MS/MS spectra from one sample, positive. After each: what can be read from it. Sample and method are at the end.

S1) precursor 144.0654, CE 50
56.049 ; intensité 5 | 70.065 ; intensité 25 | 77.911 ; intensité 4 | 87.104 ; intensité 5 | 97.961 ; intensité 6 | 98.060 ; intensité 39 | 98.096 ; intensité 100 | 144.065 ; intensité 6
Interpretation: C6H10NO3+; most likely C6H9NO3 as [M+H]+. No structure assigned. Much of the strong signal is not assigned to this ion. The spectrum may be mixed. RT 998 s.

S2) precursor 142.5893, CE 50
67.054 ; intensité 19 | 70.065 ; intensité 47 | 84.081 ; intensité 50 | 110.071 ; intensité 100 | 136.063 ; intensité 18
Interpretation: Not annotated. RT 998 s.

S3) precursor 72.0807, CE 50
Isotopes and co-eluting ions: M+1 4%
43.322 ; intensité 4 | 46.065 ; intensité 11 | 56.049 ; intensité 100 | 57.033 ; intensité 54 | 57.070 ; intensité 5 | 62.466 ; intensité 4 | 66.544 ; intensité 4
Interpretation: Ion formula C4H10N+; adduct and structure open. Possibly formed in the source. RT 999 s.
Annotated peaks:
- 46.065 C2H8N+ (C2H2 lost)
- 56.049 C3H6N+ (CH4 lost)

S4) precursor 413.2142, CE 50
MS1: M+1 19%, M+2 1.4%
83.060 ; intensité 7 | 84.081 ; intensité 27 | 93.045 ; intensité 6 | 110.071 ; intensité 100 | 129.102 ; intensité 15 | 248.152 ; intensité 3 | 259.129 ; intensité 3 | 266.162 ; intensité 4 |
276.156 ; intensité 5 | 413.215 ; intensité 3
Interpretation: Tentatively NCCCCC(NC(=O)C(N)Cc1cnc[nH]1)C(=O)NC(CCC(=O)O)C(=O)O or a related isomer (C17H28N6O6, [M+H]+). Likely class: Polypeptides. RT 999 s.
Possible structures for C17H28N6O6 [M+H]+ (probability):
- 60% NCCCCC(NC(=O)C(N)Cc1cnc[nH]1)C(=O)NC(CCC(=O)O)C(=O)O
- 40% something else
Annotated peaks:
- 83.060 C4H7N2+
- 84.081 C5H10N+
- 93.045 C5H5N2+
- 110.071 C5H8N3+
- 129.102 C6H13N2O+
- 266.162 C12H20N5O2+
- 413.215 precursor

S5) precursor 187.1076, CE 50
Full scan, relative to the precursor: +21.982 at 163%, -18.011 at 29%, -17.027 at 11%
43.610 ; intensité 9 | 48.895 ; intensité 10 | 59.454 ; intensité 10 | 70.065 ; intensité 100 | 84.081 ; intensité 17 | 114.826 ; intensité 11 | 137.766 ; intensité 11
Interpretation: C8H15N2O3+; most likely C8H14N2O3 as [M+H]+. No structure assigned. Likely class: Carboxylic acids and derivatives. RT 1000 s.
Possible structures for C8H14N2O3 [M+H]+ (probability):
- 23% Alanyl-proline, CC(N)C(=O)N1CCCC1C(=O)O
- 3% H-pro-ala-oh, CC(NC(=O)C1CCCN1)C(=O)O
- 74% something else
Annotated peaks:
- 70.065 C4H8N+
- 84.081 C5H10N+

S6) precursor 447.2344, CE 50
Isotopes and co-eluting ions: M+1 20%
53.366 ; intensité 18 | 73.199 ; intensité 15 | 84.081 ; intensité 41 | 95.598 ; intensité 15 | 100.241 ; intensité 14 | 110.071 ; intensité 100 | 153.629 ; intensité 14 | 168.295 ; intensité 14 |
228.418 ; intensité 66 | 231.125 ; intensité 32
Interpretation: [M+H]+ of C21H30N6O5; probably NCCCCC(N)C(=O)NC(Cc1cnc[nH]1)C(=O)NC(Cc1ccc(O)cc1)C(=O)O or a near isomer. RT 1000 s.
Possible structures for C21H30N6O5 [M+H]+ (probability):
- 72% NCCCCC(N)C(=O)NC(Cc1cnc[nH]1)C(=O)NC(Cc1ccc(O)cc1)C(=O)O
- 28% something else
Annotated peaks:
- 84.081 C5H10N+
- 110.071 C5H8N3+
- 231.125 C14H17NO2+•

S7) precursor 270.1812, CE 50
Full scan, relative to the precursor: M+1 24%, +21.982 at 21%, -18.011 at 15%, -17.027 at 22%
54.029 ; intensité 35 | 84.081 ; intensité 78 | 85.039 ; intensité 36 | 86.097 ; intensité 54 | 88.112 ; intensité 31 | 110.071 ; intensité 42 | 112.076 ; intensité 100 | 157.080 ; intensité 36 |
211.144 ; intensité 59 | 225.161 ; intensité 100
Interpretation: Best ion formula, uncertain: C13H24N3O3+. RT 1000 s.
Annotated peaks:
- 84.081 C5H10N+
- 85.039 C3H5N2O+
- 86.097 C5H12N+
- 88.112 C5H14N+
- 110.071 C5H8N3+
- 112.076 C6H10NO+
- 211.144 C11H19N2O2+ (C2H5NO lost)
- 225.161 C12H21N2O2+ (CH3NO lost)

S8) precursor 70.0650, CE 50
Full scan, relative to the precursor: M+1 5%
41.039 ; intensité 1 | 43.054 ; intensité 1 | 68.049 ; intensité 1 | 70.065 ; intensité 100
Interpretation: Ion formula C4H8N+; adduct and structure open. RT 1001 s.
Annotated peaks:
- 41.039 C3H5+ (CH3N lost)
- 43.054 C3H7+ (HCN lost)
- 70.065 precursor

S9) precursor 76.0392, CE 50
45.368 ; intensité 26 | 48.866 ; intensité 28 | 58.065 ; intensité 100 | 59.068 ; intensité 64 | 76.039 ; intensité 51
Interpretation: Best ion formula, uncertain: C2H6NO2+. Much of the strong signal is not assigned to this ion. RT 1001 s.

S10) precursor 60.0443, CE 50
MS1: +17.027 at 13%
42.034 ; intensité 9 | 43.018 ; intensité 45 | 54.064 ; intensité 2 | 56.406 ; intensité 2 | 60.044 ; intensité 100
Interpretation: Ion formula C2H6NO+; adduct and structure open. RT 1001 s.
Possible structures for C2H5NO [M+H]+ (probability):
- 7% N-Methylformamide, CNC=O
- 4% Aminoacetaldehyde, NCC=O
- 4% Acetamide, CC(N)=O
- 85% something else
Annotated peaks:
- 42.034 C2H4N+ (H2O lost)
- 43.018 C2H3O+ (NH3 lost)
- 60.044 precursor

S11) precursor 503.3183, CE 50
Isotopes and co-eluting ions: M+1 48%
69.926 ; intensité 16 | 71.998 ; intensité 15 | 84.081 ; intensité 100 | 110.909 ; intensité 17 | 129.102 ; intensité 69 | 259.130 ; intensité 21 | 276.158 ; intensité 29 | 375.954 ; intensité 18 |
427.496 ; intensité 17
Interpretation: By mass alone: 129.102 C6H13N2O+, 84.081 C5H10N+. Commonly read as 84.081 (lysine or pipecolate immonium), though other structures fit. Ranked ion formulas (unconfirmed): C22H43N6O7+, score 0.15. RT 1002 s.

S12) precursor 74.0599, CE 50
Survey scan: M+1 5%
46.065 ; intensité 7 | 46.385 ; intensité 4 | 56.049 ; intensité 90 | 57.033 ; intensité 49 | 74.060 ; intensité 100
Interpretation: C3H8NO+; most likely C3H7NO as [M+H]+. No structure assigned. RT 1004 s.
Possible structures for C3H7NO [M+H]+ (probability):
- 39% Aminoacetone, CC(=O)CN
- 9% Propanamide, CCC(N)=O
- 3% 2-aminoprop-2-en-1-ol, C=C(N)CO
- 49% something else
Annotated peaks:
- 46.065 C2H8N+ (CO lost)
- 56.049 C3H6N+ (H2O lost)
- 57.033 C3H5O+ (NH3 lost)
- 74.060 precursor

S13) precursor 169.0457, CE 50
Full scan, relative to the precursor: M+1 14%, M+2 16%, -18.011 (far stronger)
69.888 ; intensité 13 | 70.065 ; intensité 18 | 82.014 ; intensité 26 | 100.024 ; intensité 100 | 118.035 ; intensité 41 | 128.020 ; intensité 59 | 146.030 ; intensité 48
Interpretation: Reads as magnesium adduct ion (MgC5H9N2O3+). RT 1004 s.

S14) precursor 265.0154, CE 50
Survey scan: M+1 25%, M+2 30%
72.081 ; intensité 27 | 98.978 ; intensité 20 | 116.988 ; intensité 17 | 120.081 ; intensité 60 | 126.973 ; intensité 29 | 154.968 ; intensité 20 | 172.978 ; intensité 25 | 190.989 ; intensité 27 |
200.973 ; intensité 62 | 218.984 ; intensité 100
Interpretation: Likely inorganic or metal-containing ion. RT 1004 s.

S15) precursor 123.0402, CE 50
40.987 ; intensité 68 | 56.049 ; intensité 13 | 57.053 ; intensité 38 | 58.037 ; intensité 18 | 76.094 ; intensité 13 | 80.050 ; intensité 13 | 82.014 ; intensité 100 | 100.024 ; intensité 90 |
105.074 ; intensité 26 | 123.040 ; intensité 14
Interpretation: Reads as magnesium adduct ion (MgC4H7N2O+). The spectrum may be mixed. RT 1004 s.

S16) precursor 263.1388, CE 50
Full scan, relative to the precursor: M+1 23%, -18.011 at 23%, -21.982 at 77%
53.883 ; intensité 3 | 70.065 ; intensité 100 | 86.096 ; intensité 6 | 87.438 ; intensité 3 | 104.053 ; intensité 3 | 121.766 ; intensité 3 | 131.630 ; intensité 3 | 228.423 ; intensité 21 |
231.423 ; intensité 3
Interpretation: C14H19N2O3+; most likely C14H18N2O3 as [M+H]+. No structure assigned. This scan alone may not settle the call. RT 1004 s.
Possible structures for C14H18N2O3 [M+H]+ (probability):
- 29% Prolylyphenylalanine, O=C(O)C(Cc1ccccc1)NC(=O)C1CCCN1
- 71% something else
Annotated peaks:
- 70.065 C4H8N+
- 86.096 C5H12N+

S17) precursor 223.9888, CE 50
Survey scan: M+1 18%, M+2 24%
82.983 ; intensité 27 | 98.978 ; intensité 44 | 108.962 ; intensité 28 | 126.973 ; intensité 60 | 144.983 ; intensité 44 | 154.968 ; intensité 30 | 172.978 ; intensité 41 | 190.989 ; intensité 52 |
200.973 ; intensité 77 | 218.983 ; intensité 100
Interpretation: Likely inorganic or metal-containing ion. RT 1004 s.

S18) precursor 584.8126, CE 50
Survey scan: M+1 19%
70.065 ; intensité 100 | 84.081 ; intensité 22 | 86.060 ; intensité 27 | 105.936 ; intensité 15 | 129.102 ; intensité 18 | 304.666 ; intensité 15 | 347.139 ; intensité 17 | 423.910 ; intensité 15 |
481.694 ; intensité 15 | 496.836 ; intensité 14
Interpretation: By mass alone: 129.102 C6H13N2O+, 86.060 C4H8NO+, 84.081 C5H10N+, 70.065 C4H8N+. Commonly read as 84.081 (lysine or pipecolate immonium), 70.065 (proline immonium), though other structures fit. RT 1005 s.

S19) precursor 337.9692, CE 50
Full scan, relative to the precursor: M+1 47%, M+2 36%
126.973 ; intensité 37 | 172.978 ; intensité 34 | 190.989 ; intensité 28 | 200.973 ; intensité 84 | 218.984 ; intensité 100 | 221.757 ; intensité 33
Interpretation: Likely inorganic or metal-containing ion. RT 1005 s.

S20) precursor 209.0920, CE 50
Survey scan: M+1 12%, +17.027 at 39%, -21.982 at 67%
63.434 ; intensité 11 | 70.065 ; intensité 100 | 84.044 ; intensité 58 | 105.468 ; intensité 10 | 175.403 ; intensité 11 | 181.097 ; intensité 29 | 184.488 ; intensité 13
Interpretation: Ion formula C10H13N2O3+; adduct and structure open. Likely class: Carboxylic acids and derivatives. RT 1005 s.
Possible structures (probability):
- 21% 1,7-diazatricyclo[7.3.0.03,7]dodecane-2,6,8-trione, O=C1C2CCC(=O)N2C(=O)C2CCCN12 as [M+H]+
- 10% Cyclo(Pro-Glu), O=C(O)CCC1NC(=O)C2CCCN2C1=O as [M+H-H2O]+
- 6% PyroGlu-Pro, O=C1CCC(C(=O)N2CCCC2C(=O)O)N1 as [M+H-H2O]+
- 63% something else
Annotated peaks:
- 70.065 C4H8N+
- 84.044 C4H6NO+
- 181.097 C9H13N2O2+ (CO lost)

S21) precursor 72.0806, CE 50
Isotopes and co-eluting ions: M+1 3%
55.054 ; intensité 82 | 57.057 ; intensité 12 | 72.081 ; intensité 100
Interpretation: Ion formula C4H10N+; adduct and structure open. Possibly formed in the source. RT 1006 s.
Annotated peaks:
- 55.054 C4H7+ (NH3 lost)
- 72.081 precursor

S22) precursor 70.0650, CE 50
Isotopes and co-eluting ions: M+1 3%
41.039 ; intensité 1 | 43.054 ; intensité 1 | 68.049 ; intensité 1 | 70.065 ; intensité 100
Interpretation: Ion formula C4H8N+; adduct and structure open. RT 1006 s.
Annotated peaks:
- 41.039 C3H5+ (CH3N lost)
- 43.054 C3H7+ (HCN lost)
- 70.065 precursor

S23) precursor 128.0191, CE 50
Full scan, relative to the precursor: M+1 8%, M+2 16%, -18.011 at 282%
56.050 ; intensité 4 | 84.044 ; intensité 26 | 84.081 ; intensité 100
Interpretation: Unassigned. RT 1006 s.

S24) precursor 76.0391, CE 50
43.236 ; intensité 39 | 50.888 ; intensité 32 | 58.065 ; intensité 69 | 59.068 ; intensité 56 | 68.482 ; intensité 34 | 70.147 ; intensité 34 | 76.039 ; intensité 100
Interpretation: Best ion formula, uncertain: C2H6NO2+. Much of the strong signal is not assigned to this ion. RT 1006 s.

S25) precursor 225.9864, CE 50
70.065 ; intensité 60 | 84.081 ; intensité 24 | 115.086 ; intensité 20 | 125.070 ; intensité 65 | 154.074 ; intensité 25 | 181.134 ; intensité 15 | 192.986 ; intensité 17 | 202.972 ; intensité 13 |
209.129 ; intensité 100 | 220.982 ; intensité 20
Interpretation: No confident match or formula. The spectrum may be mixed. RT 1007 s.

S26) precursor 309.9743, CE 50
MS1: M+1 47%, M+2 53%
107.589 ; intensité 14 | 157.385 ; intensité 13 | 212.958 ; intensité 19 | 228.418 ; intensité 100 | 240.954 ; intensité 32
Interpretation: Likely inorganic or metal-containing ion. RT 1007 s.

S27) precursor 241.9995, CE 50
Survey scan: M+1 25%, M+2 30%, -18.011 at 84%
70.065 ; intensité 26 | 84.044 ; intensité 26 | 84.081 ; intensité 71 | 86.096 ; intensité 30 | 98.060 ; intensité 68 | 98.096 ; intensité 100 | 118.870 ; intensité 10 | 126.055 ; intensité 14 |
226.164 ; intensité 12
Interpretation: Not annotated. RT 1007 s.

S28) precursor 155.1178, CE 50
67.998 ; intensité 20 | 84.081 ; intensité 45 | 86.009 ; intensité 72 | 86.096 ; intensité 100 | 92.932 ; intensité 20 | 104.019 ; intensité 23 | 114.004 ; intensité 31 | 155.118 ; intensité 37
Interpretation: Ion formula C8H15N2O+; adduct and structure open. The spectrum may be mixed. RT 1007 s.

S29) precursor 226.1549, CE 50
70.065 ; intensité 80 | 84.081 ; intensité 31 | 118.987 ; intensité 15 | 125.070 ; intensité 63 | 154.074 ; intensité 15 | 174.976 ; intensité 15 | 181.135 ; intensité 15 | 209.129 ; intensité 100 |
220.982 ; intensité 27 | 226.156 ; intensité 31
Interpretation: C11H20N3O2+; most likely C11H19N3O2 as [M+H]+. No structure assigned. Likely class: Carboxylic acids and derivatives. The spectrum may be mixed. RT 1008 s.
Possible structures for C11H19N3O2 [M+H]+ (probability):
- 30% NCCCCC1NC(=O)C2CCCN2C1=O
- 70% something else
Annotated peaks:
- 70.065 C4H8N+
- 84.081 C5H10N+
- 125.070 C6H9N2O+
- 154.074 C7H10N2O2+•
- 209.129 C11H17N2O2+ (NH3 lost)
- 226.156 precursor

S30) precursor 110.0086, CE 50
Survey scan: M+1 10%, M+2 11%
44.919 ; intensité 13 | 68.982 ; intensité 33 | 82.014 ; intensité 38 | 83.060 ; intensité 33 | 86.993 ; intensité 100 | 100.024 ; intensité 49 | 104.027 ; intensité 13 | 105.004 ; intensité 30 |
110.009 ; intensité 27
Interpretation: Reads as magnesium adduct ion (MgC3H4NO2+). RT 1008 s.

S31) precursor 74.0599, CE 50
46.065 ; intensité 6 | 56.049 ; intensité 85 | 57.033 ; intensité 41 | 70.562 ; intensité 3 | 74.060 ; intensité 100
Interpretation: C3H8NO+; most likely C3H7NO as [M+H]+. No structure assigned. RT 1009 s.
Possible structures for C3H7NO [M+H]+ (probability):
- 39% Aminoacetone, CC(=O)CN
- 9% Propanamide, CCC(N)=O
- 3% 2-aminoprop-2-en-1-ol, C=C(N)CO
- 49% something else
Annotated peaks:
- 46.065 C2H8N+ (CO lost)
- 56.049 C3H6N+ (H2O lost)
- 57.033 C3H5O+ (NH3 lost)
- 74.060 precursor

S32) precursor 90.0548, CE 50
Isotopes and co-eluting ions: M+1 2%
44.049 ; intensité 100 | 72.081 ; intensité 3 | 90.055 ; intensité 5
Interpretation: Tentatively Alanine, CC(N)C(=O)O (C3H7NO2, [M+H]+). RT 1009 s.
Possible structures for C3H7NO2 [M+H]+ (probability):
- 51% Alanine, CC(N)C(=O)O
- 13% Sarcosine, CNCC(=O)O
- 36% something else
Annotated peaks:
- 44.049 C2H6N+ (CH2O2 lost)
- 90.055 precursor

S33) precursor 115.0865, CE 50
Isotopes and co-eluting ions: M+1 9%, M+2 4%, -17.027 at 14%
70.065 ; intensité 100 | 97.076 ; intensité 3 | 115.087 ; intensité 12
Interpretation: Ion formula C5H11N2O+; adduct and structure open. Likely class: Carboxylic acids and derivatives. RT 1010 s.
Possible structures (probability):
- 27% 3-aminopiperidin-2-one, NC1CCCNC1=O as [M+H]+
- 27% Ornithine, NCCCC(N)C(=O)O as [M+H-H2O]+
- 7% prolinamide, NC(=O)C1CCCN1 as [M+H]+
- 39% something else
Annotated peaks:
- 70.065 C4H8N+ (CH3NO lost)
- 115.087 precursor

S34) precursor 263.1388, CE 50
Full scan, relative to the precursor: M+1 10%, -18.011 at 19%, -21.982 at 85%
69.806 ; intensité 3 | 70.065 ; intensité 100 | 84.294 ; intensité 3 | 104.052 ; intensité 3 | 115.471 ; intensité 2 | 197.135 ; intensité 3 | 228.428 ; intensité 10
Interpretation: Best ion formula, uncertain: C14H19N2O3+. RT 1010 s.
Possible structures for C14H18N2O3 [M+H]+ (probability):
- 29% Prolylyphenylalanine, O=C(O)C(Cc1ccccc1)NC(=O)C1CCCN1
- 71% something else
Annotated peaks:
- 70.065 C4H8N+

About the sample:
Organism: Escherichia coli
MS platform: Thermo Orbitrap Exploris 240
Time: 2 h
Material: culture supernatant
Dose: 4x MIC
Strain: clinical isolate
Data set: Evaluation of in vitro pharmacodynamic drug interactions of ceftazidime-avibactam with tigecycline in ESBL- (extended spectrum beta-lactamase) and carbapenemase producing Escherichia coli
